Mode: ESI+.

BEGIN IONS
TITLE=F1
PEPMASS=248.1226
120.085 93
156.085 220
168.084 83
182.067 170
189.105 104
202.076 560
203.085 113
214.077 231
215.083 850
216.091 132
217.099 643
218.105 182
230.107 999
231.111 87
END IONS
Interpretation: Likely metal adduct ion. Confidence 0.51. RT 2.7 min.

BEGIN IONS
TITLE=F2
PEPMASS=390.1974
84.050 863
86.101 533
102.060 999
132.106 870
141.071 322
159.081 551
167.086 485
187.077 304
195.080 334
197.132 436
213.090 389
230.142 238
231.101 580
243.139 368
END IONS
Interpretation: Small ions: 141.071 C11H9+. No confident formula. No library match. RT 2.8 min.

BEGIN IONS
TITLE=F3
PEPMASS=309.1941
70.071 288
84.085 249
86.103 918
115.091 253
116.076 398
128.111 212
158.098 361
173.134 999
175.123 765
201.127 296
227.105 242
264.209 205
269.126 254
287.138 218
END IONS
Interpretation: Ion formula probably C15H25N4O3+. This scan alone may not settle the call. Much of the strong signal is not assigned to this ion. RT 2.8 min.

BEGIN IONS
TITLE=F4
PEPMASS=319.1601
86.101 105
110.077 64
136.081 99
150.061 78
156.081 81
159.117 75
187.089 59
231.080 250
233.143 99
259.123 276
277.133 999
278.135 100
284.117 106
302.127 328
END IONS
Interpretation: Likely metal adduct ion. Confidence 0.55. RT 3.0 min.

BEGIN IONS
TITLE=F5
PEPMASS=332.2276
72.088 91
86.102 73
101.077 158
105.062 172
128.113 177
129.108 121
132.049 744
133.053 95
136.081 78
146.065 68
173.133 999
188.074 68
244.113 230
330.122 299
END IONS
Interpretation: Ranked ion formulas (unconfirmed): C17H34NO3S+, score 0.34. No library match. RT 3.1 min.

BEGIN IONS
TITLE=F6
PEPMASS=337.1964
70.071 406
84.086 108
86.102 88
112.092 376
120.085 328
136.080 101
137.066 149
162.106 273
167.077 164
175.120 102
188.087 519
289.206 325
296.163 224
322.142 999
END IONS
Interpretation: Likely calcium adduct ion: CaC14H35NO3S+. Confidence 0.59. RT 3.1 min.

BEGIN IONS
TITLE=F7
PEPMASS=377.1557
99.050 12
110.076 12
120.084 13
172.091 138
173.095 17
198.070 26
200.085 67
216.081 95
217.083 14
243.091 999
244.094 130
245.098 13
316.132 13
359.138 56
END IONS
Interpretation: No confident formula. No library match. RT 3.2 min.

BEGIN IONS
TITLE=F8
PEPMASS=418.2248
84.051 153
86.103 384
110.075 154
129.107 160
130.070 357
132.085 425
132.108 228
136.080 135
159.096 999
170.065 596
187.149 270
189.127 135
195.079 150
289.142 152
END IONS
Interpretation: No confident formula. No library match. RT 3.6 min.

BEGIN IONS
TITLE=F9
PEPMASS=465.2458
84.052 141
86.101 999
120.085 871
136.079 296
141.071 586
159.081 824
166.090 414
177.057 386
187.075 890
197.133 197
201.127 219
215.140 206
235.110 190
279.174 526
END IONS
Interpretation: No confident formula. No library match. RT 3.7 min.

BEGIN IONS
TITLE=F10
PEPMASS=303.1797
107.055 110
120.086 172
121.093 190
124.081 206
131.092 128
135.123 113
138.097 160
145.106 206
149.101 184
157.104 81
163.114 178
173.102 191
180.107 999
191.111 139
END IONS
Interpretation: Ion formula probably C11H23N6O4+. This spectrum alone may not be enough to confirm it. Much of the strong signal is not assigned to this ion. RT 3.8 min.

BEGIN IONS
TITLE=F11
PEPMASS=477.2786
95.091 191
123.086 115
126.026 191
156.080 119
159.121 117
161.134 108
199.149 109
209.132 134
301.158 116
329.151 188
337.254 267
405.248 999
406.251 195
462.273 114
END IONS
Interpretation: Small ions: 161.134 C12H17+. Ranked ion formulas (unconfirmed): C26H41N2O4S+, score 0.24. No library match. RT 4.5 min.

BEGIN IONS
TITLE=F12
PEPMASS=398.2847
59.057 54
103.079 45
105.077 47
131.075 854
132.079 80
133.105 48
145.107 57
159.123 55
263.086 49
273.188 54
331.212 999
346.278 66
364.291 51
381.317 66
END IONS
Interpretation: Ranked ion formulas (unconfirmed): C21H40N3O2S+, score 0.11. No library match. RT 4.5 min.

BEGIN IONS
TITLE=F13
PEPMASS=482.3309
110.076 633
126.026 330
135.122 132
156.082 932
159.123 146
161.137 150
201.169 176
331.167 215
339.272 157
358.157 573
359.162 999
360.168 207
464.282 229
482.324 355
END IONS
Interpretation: Small ions: 156.082 C11H10N+. No confident formula. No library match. RT 4.7 min.

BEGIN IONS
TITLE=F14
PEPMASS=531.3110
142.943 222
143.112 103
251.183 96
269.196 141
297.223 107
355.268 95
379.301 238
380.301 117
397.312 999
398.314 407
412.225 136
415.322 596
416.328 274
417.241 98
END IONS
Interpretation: Ion formula probably C27H48O8P+. This scan alone may not settle the call. Much of the strong signal is not assigned to this ion. RT 4.8 min.

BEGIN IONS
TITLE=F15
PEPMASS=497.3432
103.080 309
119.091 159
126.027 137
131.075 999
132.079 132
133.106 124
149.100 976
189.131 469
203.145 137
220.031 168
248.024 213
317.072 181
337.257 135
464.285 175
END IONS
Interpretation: Ion formula probably C27H49N2O4S+. Another ion of the same compound would help confirm this. RT 5.3 min.

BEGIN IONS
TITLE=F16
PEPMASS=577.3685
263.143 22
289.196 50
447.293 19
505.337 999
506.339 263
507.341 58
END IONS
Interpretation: Ranked ion formulas (unconfirmed): C33H54O6P+, score 0.31. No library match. RT 5.5 min.

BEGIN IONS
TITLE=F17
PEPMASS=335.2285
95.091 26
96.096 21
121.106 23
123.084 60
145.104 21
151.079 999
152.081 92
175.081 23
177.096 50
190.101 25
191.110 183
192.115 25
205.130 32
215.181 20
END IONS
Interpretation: Ranked ion formulas (unconfirmed): C17H35O4S+, score 0.09. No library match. RT 6.1 min.

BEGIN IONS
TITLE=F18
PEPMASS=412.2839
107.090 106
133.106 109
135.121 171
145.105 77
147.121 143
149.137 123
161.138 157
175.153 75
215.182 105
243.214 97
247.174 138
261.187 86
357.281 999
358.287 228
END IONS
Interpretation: Ion formula probably C26H38NO3+. This spectrum alone may not be enough to confirm it. RT 6.2 min.

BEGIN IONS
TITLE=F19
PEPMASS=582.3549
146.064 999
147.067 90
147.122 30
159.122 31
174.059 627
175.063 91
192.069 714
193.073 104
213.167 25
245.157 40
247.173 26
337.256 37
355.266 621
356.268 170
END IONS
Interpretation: Ion formula probably C30H50N3O6S+. The selected precursor is its M+2 isotope peak. Confidence 0.59. RT 6.3 min.

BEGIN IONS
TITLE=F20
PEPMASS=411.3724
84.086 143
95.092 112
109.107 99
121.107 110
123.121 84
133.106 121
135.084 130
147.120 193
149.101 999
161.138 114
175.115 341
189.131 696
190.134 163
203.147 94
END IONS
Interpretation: No confident formula. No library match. RT 6.7 min.

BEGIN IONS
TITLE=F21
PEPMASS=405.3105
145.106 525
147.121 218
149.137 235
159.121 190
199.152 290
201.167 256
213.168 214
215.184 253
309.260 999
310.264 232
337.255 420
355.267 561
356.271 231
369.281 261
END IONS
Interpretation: Ion formula probably C27H42NaO+. Another ion of the same compound would help confirm this. Much of the strong signal is not assigned to this ion. RT 6.8 min.

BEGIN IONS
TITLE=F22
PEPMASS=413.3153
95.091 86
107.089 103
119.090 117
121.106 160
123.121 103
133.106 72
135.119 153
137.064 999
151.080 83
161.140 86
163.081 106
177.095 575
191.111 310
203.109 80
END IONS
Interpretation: Small ions: 161.140 C6H17N4O+. No confident formula. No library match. RT 7.0 min.

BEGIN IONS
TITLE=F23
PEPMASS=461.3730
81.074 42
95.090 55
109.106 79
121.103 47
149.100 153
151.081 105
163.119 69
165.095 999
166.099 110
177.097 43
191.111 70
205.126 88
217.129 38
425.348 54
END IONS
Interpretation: Ion formula probably C28H49N2O3+. Much of the strong signal is not assigned to this ion. RT 7.5 min.

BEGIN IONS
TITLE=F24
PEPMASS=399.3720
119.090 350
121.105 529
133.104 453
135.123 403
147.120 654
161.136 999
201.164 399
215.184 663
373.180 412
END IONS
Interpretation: Ion formula probably C27H47N2+. This scan alone may not settle the call. RT 7.8 min.

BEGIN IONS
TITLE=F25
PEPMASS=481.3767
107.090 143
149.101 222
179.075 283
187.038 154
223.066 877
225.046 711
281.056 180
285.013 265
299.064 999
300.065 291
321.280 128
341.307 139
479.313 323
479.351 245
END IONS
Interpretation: Likely siloxane background ion. Confidence 0.95. RT 7.9 min.

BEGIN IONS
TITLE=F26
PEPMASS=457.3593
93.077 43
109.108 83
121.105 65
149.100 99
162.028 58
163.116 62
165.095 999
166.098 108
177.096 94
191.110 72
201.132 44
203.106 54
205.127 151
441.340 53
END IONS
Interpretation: Ion formula probably C26H49O6+. This scan alone may not settle the call. Much of the strong signal is not assigned to this ion. RT 8.1 min.

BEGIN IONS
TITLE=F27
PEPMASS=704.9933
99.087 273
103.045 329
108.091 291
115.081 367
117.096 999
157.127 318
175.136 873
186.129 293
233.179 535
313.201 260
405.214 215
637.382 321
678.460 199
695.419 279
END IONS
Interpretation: Ranked ion formulas (unconfirmed): C19H22BrF3KN4O14+, score 0.50. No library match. RT 8.2 min.

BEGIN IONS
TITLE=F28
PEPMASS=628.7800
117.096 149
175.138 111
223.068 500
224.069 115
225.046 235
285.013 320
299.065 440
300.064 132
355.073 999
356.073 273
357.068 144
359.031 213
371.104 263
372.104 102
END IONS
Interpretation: Likely siloxane background ion. Confidence 0.95. RT 9.1 min.

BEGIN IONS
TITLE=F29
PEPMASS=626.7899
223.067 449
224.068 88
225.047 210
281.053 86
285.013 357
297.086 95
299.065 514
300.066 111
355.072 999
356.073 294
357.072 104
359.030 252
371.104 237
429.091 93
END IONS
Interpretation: Likely siloxane background ion. Confidence 0.95. RT 9.1 min.

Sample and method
Source: Mus musculus
Instrument: impact
Preparation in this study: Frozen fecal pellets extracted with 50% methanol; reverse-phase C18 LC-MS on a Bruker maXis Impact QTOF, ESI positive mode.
Treatment: Trypanosoma cruzi infection (CL+Luc)
Method: LC-MS C18 positive ESI, maXis Impact
Material: feces
Latitude and longitude as deposited: 32.84 N, 117.26 W
Infection phase: post
Time: day 7 post-infection
Extract: 50% methanol
Health: Chagas disease (infected)
